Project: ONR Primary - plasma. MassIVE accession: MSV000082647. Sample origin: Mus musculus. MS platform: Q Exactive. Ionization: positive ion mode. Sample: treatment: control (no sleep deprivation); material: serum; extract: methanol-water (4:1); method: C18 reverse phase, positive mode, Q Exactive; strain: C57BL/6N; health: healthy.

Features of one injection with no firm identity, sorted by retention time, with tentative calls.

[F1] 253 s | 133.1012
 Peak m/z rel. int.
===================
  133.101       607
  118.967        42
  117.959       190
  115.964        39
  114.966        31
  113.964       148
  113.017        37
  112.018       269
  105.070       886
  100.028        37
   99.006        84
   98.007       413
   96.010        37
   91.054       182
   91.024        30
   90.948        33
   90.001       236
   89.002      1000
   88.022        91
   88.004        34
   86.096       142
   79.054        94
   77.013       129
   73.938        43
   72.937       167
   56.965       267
Neutral losses: C2H4 to 105.070, C3H6 to 91.054. Low-mass fragments fit 105.070 C8H9+, 91.054 C7H7+, 79.054 C6H7+. Often a marker: 91.054 (benzyl or tropylium); isomers are possible.

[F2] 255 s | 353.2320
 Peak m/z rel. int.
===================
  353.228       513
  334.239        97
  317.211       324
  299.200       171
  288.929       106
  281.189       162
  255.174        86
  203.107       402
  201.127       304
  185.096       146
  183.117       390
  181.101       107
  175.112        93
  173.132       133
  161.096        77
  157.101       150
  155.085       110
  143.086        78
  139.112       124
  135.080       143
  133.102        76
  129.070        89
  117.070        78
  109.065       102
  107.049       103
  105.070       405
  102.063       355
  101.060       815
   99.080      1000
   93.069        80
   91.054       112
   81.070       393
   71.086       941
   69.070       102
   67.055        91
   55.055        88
Neutral losses: 2 H2O to 317.211, 3 H2O to 299.200. Candidate ion formulas, none certain: C20H33O5+ 0.65. Under C20H33O5+: fragment formulas: 317.211 C20H29O3+, 299.200 C20H27O2+, 281.189 C20H25O+, 255.174 C18H23O+, 185.096 C13H13O+, 183.117 C14H15+, 181.101 C14H13+, 175.112 C12H15O+, 173.132 C13H17+, 161.096 C11H13O+, 157.101 C12H13+, 155.085 C12H11+, 143.086 C11H11+, 139.112 C9H15O+, 135.080 C9H11O+, 129.070 C10H9+, 117.070 C9H9+, 109.065 C7H9O+, 107.049 C7H7O+, 105.070 C8H9+, 101.060 C5H9O2+, 99.080 C6H11O+, 93.069 C7H9+, 91.054 C7H7+, 81.070 C6H9+, 71.086 C5H11+, 69.070 C5H9+, 67.055 C5H7+, 55.055 C4H7+. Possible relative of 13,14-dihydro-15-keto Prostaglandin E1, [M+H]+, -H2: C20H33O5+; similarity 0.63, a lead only.

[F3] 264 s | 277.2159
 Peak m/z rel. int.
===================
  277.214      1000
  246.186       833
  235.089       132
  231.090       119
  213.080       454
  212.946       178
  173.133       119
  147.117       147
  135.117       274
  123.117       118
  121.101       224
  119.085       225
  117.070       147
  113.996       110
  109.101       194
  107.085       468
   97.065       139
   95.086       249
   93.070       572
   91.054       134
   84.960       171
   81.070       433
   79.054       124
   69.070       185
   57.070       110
Low-mass fragments fit 173.133 C13H17+, 147.117 C11H15+, 135.117 C10H15+, 123.117 C9H15+, 121.101 C9H13+, 119.085 C9H11+, 117.070 C9H9+, 109.101 C8H13+, 107.085 C8H11+, 97.065 C6H9O+, 95.086 C7H11+, 93.070 C7H9+, 91.054 C7H7+, 81.070 C6H9+, 79.054 C6H7+, 69.070 C5H9+, 57.070 C4H9+. Often a marker: 91.054 (benzyl or tropylium); isomers are possible.

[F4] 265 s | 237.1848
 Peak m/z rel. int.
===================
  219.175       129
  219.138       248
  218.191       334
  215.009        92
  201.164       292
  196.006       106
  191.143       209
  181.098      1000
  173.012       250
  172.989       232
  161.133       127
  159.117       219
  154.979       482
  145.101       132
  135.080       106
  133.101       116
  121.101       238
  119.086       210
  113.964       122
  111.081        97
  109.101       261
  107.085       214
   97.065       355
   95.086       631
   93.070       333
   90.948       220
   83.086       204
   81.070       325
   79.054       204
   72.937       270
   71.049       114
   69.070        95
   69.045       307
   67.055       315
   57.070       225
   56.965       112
Likely formula C15H24O2 ([M+H]+, ion C15H25O2+).
Annotated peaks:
- 57.070 = C4H9+
- 67.055 = C5H7+
- 69.070 = C5H9+
- 71.049 = C4H7O+
- 79.054 = C6H7+
- 81.070 = C6H9+
- 83.086 = C6H11+
- 93.070 = C7H9+
- 95.086 = C7H11+
- 97.065 = C6H9O+
- 107.085 = C8H11+
- 109.101 = C8H13+
- 111.081 = C7H11O+
- 119.086 = C9H11+
- 121.101 = C9H13+
- 133.101 = C10H13+
- 135.080 = C9H11O+
- 159.117 = C12H15+ loss of C3H10O2
- 161.133 = C12H17+ loss of C3H8O2
- 191.143 = C13H19O+ loss of C2H6O
- 201.164 = C15H21+ loss of 2 H2O
- 219.175 = C15H23O+ loss of H2O

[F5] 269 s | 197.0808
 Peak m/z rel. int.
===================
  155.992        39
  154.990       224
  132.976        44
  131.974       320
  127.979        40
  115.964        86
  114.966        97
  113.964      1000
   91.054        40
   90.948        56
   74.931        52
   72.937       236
Ion formula probably C10H13O4+. The call may need more than this one scan. Some main peaks are unassigned, so the spectrum may be mixed.

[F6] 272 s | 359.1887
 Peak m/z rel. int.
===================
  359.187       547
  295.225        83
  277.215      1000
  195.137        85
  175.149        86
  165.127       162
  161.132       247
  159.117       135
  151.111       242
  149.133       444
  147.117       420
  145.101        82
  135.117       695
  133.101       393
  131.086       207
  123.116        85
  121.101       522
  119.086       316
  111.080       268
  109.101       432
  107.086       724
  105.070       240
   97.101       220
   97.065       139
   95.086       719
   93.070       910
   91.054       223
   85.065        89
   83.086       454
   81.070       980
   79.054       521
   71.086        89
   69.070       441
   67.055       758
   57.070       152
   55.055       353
Low-mass fragments fit 165.127 C11H17O+, 161.132 C12H17+, 159.117 C12H15+, 149.133 C11H17+, 147.117 C11H15+, 145.101 C11H13+, 135.117 C10H15+, 133.101 C10H13+, 131.086 C10H11+, 123.116 C9H15+, 121.101 C9H13+, 119.086 C9H11+, 111.080 C7H11O+, 109.101 C8H13+, 107.086 C8H11+, 105.070 C8H9+, 97.101 C7H13+, 97.065 C6H9O+, 95.086 C7H11+, 93.070 C7H9+, 91.054 C7H7+, 85.065 C5H9O+, 83.086 C6H11+, 81.070 C6H9+, 79.054 C6H7+, 71.086 C5H11+, 69.070 C5H9+, 67.055 C5H7+, 57.070 C4H9+, 55.055 C4H7+. Often a marker: 91.054 (benzyl or tropylium); isomers are possible. Candidate ion formulas, none certain: C18H31O5S+ 0.42.

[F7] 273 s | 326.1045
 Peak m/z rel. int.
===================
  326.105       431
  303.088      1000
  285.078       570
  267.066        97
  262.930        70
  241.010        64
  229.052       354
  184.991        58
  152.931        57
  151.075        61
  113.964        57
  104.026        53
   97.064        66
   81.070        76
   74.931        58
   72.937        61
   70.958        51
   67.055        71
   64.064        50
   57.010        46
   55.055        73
Low-mass fragments fit 81.070 C6H9+, 67.055 C5H7+, 55.055 C4H7+.

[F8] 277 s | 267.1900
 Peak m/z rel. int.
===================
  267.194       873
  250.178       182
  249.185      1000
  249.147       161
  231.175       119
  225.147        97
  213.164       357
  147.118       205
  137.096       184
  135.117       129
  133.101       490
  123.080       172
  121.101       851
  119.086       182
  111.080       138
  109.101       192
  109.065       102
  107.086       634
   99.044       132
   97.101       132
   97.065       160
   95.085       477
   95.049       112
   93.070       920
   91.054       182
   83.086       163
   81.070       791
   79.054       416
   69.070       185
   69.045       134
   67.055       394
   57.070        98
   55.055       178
Low-mass fragments fit 147.118 C11H15+, 135.117 C10H15+, 133.101 C10H13+, 121.101 C9H13+, 119.086 C9H11+, 109.101 C8H13+, 107.086 C8H11+, 97.101 C7H13+, 95.085 C7H11+, 93.070 C7H9+, 91.054 C7H7+, 83.086 C6H11+, 81.070 C6H9+, 79.054 C6H7+, 69.070 C5H9+, 69.045 C3H5N2+, 67.055 C5H7+, 57.070 C4H9+, 55.055 C4H7+. Often a marker: 91.054 (benzyl or tropylium); isomers are possible.

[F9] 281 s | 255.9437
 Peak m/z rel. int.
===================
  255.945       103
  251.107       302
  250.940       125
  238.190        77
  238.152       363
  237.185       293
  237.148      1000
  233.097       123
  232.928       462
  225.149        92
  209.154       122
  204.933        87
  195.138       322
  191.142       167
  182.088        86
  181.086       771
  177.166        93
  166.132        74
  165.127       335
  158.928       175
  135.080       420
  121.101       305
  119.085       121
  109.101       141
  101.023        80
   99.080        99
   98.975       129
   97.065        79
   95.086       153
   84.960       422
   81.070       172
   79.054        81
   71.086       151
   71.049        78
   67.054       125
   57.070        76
No confident match or formula.

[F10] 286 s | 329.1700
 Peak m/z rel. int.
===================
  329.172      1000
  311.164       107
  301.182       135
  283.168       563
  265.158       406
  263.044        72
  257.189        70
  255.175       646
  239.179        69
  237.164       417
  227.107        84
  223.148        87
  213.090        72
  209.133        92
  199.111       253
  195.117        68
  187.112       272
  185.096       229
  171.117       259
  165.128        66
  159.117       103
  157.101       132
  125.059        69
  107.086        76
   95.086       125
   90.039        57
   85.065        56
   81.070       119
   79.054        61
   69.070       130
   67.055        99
Low-mass fragments fit 171.117 C13H15+, 159.117 C12H15+, 157.101 C12H13+, 125.059 C7H9O2+, 107.086 C8H11+, 95.086 C7H11+, 85.065 C5H9O+, 81.070 C6H9+, 79.054 C6H7+, 69.070 C5H9+, 67.055 C5H7+.

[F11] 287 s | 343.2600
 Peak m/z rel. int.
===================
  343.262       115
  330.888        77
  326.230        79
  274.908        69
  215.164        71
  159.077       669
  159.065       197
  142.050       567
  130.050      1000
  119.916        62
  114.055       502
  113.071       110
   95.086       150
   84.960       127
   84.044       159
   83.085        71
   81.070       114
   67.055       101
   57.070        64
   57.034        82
Low-mass fragments fit 159.077 C6H11N2O3+, 159.065 C7H11O4+, 142.050 C6H8NO3+, 130.050 C5H8NO3+, 114.055 C5H8NO2+, 113.071 C5H9N2O+, 95.086 C7H11+, 84.044 C4H6NO+, 83.085 C6H11+, 81.070 C6H9+, 67.055 C5H7+, 57.070 C4H9+, 57.034 C3H5O+. Often a marker: 84.044 (glutamate or glutamine fragment); isomers are possible.

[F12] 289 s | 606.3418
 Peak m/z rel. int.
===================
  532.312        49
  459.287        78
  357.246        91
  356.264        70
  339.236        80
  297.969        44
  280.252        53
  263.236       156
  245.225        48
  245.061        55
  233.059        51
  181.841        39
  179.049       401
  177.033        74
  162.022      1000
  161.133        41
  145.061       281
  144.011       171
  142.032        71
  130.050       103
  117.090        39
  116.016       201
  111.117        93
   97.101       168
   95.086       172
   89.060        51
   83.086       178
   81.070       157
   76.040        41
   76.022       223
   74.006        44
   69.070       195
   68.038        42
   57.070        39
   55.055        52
Likely formula C28H51N3O9S ([M+H]+, ion C28H52N3O9S+). Likely class: Carboxylic acids and derivatives.
Annotated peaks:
- 55.055 = C4H7+
- 69.070 = C5H9+
- 74.006 = C2H4NS+
- 76.022 = C2H6NS+
- 76.040 = C2H6NO2+
- 81.070 = C6H9+
- 83.086 = C6H11+
- 89.060 = C4H9O2+
- 95.086 = C7H11+
- 97.101 = C7H13+
- 111.117 = C8H15+
- 116.016 = C4H6NOS+
- 130.050 = C5H8NO3+
- 142.032 = C6H8NOS+
- 144.011 = C5H6NO2S+
- 145.061 = C5H9N2O3+
- 161.133 = C12H17+
- 162.022 = C5H8NO3S+
- 245.061 = C17H9O2+
- 339.236 = C20H35O2S+
- 357.246 = C20H37O3S+

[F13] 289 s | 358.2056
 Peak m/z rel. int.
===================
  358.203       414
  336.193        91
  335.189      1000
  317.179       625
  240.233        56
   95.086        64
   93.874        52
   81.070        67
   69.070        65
Low-mass fragments fit 95.086 C7H11+, 81.070 C6H9+, 69.070 C5H9+.

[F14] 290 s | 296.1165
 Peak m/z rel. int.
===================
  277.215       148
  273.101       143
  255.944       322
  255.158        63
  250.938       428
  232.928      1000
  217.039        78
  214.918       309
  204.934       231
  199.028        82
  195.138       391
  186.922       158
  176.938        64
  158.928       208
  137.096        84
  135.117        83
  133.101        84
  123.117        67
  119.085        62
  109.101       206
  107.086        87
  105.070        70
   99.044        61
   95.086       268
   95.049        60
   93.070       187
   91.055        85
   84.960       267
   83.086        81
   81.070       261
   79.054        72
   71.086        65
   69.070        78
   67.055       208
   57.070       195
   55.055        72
Low-mass fragments fit 137.096 C9H13O+, 135.117 C10H15+, 133.101 C10H13+, 123.117 C9H15+, 119.085 C9H11+, 109.101 C8H13+, 107.086 C8H11+, 105.070 C8H9+, 95.086 C7H11+, 95.049 C6H7O+, 93.070 C7H9+, 91.055 C7H7+, 83.086 C6H11+, 81.070 C6H9+, 79.054 C6H7+, 71.086 C5H11+, 69.070 C5H9+, 67.055 C5H7+, 57.070 C4H9+, 55.055 C4H7+.

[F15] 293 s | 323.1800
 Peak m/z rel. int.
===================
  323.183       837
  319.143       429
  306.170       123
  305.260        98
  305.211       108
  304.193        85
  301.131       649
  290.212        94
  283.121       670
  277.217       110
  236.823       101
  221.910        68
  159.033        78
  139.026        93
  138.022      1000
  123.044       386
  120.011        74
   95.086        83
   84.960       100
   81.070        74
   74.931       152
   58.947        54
Low-mass fragments fit 123.044 C7H7O2+, 95.086 C7H11+, 81.070 C6H9+.

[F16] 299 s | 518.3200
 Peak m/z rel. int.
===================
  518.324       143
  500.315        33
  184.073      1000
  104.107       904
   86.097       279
Low-mass fragments fit 104.107 C5H14NO+, 86.097 C5H12N+. Often a marker: 104.107 (choline); isomers are possible. Candidate ion formulas, none certain: C24H50NNaO7P+ 0.28.
